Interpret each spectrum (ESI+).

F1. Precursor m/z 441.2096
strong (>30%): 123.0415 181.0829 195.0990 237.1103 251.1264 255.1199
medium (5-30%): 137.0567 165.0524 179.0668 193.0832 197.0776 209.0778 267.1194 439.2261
Not annotated. Eluted at 723 s.

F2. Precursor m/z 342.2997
strong (>30%): 105.0337 [C7H5O+] 163.0753
medium (5-30%): 106.0361 139.0055 164.0806 172.1325 [C9H18NO2+] 181.0805 189.0439 280.2632 [C18H34NO+] 298.2754 340.2182
weak (<5%): 142.1594 [C9H20N+] 157.0159 185.0274
Best ion formula, uncertain: C20H40NO3+. Eluted at 446 s.

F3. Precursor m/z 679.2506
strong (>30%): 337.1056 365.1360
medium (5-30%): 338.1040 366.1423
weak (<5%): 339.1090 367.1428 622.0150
Formula candidates: C36H43N2O7S2+, score 0.15. Eluted at 106 s.

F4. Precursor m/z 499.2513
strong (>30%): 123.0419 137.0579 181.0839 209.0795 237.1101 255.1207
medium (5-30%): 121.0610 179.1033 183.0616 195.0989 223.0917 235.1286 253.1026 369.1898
No confident match or formula. Eluted at 675 s.

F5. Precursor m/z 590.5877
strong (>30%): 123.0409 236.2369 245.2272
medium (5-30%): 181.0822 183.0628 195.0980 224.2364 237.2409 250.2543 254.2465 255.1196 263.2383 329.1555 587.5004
Tentatively the lipid Cer 39:1;O2 (C39H77NO3, [M+H-H2O]+). Eluted at 643 s.

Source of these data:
Source: Homo sapiens
MS platform: maXis
Study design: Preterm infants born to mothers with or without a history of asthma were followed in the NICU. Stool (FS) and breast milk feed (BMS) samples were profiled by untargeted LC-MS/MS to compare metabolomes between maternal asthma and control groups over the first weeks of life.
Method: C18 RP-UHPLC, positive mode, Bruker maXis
Material: infant stool
Clinical group: preterm infant
Data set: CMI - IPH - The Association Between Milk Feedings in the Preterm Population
